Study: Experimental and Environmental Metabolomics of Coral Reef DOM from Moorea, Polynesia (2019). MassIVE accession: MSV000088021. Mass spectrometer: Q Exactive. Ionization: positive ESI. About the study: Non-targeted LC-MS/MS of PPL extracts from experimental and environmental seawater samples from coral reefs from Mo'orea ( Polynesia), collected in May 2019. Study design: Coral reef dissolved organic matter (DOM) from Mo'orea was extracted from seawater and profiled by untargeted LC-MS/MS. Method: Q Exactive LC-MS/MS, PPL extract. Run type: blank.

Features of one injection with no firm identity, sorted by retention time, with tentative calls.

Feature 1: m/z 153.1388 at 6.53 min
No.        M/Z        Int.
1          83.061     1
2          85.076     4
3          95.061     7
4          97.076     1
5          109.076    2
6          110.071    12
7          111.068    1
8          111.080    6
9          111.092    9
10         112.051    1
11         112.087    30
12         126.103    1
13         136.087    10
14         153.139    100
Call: Best ion formula, uncertain: C9H17N2+. This spectrum alone may not be enough to confirm it.

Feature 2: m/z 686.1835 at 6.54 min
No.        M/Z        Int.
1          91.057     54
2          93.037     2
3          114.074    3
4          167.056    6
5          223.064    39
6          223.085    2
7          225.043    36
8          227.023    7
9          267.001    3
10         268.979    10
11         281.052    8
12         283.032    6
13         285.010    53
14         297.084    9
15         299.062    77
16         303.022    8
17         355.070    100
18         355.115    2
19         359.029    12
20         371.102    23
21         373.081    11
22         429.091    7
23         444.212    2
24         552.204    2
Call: Likely siloxane background ion. (p = 0.95)

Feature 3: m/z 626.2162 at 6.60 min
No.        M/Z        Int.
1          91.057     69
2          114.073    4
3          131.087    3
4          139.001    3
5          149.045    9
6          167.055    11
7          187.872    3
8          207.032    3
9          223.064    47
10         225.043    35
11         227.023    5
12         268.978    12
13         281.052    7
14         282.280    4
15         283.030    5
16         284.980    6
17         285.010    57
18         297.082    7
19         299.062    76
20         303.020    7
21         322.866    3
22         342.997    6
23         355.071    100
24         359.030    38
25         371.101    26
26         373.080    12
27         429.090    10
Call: Likely siloxane background ion. (p = 0.95)

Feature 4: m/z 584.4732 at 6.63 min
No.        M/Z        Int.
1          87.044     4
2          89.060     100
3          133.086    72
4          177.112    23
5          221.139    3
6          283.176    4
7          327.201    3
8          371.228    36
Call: Tentatively CCCCCCCCCCCCCCOCCOCCOCCOCCOCCOCCOCCOCCO or a related isomer (C30H62O9, [M+NH4]+). (p = 0.60).
Possible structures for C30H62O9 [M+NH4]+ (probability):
- CCCCCCCCCCCCCCOCCOCCOCCOCCOCCOCCOCCOCCO, p=60%
- none of these, p=40%
Peak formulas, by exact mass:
- 89.060 C4H9O2+
- 133.086 C6H13O3+
- 177.112 C8H17O4+
- 371.228 C16H35O9+

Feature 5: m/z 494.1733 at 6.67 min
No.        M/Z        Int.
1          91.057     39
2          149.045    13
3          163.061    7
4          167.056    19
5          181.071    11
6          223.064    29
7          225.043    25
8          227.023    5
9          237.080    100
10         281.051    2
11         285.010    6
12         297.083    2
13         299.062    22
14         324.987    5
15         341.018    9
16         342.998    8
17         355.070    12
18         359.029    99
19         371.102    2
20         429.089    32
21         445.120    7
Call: Likely siloxane background ion. (p = 0.95)

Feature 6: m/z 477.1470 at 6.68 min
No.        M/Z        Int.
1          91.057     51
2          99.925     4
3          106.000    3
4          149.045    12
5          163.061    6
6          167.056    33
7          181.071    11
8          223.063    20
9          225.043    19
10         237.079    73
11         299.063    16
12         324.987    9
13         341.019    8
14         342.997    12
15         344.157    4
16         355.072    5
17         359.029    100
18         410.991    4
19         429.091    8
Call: Likely siloxane background ion. (p = 0.95)

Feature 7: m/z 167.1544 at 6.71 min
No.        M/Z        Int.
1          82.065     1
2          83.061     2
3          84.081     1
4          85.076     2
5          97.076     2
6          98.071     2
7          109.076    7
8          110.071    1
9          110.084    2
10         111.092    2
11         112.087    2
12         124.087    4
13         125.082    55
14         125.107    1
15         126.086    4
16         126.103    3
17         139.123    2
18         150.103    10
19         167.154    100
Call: Best ion formula, uncertain: C10H19N2+. This spectrum alone may not be enough to confirm it.

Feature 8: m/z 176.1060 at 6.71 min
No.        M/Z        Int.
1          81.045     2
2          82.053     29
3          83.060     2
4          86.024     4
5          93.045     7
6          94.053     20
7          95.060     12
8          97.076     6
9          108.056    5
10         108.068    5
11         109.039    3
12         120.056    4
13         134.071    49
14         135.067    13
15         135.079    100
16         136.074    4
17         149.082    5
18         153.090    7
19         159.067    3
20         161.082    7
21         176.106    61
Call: Not annotated.

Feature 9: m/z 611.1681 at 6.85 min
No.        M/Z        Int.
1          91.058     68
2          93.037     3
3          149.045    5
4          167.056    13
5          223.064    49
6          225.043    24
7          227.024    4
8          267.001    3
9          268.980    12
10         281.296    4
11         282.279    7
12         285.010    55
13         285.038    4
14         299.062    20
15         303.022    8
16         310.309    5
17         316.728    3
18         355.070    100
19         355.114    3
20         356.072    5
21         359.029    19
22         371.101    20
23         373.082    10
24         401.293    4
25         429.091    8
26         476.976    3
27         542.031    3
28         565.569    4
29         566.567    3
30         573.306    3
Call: Likely siloxane background ion. (p = 0.95)

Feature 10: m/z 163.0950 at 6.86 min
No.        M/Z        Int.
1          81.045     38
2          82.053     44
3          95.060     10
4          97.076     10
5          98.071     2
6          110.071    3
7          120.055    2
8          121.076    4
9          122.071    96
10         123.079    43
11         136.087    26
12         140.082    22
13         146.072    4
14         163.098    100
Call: Formula candidates: C6H12N4Na+ 0.13. Low-mass fragments fit 97.076 C5H9N2+, 95.060 C5H7N2+, 81.045 C4H5N2+.

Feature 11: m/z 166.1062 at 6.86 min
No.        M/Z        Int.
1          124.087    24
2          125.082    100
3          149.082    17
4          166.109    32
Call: Best ion formula, uncertain: C7H12N5+. (p = 0.90).
Peak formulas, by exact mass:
- 124.087 C6H10N3+ loss of CH2N2
- 125.082 C5H9N4+ loss of C2H3N
- 149.082 C7H9N4+ loss of NH3
- 166.109 C7H12N5+ precursor

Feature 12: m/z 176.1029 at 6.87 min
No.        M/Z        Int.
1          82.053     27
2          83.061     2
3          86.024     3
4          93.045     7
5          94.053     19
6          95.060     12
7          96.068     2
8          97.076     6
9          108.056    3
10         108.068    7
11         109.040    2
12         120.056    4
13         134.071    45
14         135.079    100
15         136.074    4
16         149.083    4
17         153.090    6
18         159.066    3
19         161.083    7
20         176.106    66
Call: Low-mass fragments fit 97.076 C5H9N2+.

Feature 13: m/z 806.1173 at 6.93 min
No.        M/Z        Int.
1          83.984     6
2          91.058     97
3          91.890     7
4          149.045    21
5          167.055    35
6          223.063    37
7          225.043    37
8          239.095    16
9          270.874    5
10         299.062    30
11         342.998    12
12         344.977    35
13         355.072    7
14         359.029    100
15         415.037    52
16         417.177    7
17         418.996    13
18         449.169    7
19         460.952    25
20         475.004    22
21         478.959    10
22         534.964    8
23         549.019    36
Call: Likely siloxane background ion. (p = 0.95)

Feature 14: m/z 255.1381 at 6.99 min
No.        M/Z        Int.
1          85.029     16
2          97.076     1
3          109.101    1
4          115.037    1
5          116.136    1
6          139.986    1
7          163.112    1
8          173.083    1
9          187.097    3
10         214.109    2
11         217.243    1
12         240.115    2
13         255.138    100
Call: Best ion formula, uncertain: C17H19O2+. (p = 0.60).
Peak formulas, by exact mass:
- 85.029 C4H5O2+ loss of C13H14
- 109.101 C8H13+ loss of C9H6O2
- 163.112 C11H15O+ loss of C6H4O
- 240.115 C16H16O2+•
- 255.138 C17H19O2+ precursor

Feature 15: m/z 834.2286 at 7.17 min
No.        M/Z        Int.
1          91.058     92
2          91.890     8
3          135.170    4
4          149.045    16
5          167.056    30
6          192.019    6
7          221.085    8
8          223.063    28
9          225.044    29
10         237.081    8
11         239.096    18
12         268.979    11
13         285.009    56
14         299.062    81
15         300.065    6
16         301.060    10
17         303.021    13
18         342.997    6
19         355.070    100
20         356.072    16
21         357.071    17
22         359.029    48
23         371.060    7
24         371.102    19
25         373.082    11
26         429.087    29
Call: Likely siloxane background ion. (p = 0.95)

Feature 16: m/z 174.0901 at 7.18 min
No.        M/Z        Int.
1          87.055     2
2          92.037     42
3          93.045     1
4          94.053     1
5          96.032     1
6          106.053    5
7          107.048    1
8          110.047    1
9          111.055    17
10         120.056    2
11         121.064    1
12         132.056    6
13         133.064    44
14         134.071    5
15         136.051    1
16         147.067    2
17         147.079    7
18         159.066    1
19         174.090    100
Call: Mass differences fit HCN to 147.079.
